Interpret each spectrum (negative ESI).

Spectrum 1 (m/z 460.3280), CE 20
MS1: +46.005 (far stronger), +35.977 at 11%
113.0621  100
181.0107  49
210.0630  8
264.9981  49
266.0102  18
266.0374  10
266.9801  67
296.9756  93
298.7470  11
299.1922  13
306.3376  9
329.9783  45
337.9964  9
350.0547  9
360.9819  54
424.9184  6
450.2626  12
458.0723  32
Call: Tentative composition C24H46NO7-. Much of the strong signal is not assigned to this ion. Observed at 3.3 min.

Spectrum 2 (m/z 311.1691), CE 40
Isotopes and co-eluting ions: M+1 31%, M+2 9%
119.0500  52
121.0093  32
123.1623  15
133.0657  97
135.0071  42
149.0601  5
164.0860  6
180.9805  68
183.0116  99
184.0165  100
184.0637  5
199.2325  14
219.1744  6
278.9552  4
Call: Tentative composition C17H27O3S-. Much of the strong signal is not assigned to this ion. Observed at 3.3 min.

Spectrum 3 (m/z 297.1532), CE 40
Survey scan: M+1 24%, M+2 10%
119.0492  25 C8H7O-
170.0015  7
183.0111  100 C8H7O3S-
297.1503  6 C16H25O3S- (precursor)
Call: [M-H]- of C16H26O3S; a weak lead is 4-decan-3-ylbenzenesulfonic acid, CCCCCCCC(CC)c1ccc(S(=O)(=O)O)cc1 or something close to it. Estimated probability 0.50. Observed at 3.5 min.
Chance of each structure for C16H26O3S [M-H]-: 4-decan-3-ylbenzenesulfonic acid, CCCCCCCC(CC)c1ccc(S(=O)(=O)O)cc1, p=26% | 4-decan-5-ylbenzenesulfonic acid, CCCCCC(CCCC)c1ccc(S(=O)(=O)O)cc1, p=13% | C10-LAS, CCCCCCC(CCC)c1ccc(S(=O)(=O)O)cc1, p=10% | 4-decan-2-ylbenzenesulfonic acid, CCCCCCCCC(C)c1ccc(S(=O)(=O)O)cc1, p=9% | other, p=42%

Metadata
Mass spectrometer: Agilent 6560 Ion Mobility
Preparation in this study: Cell lysis, methanol protein precipitation, MTBE liquid-liquid extraction with SPLASH LIPIDOMIX; hydrophobic phase analysed by reversed-phase LC-MS (Hypersil GOLD aQ) on Agilent 6560 ion mobility, negative mode.
Run type: pooled QC
Method: negative mode, DDA, reversed phase lipidomics
Sample metadata: chromatography: Reversed phase; Thermo Hypersil GOLD aQ (100 x 2.1mm,1.9um); material: Kidney
Dataset: Hypertonic stress promotes intracellular lipid accumulation via glutamine anaplerosis
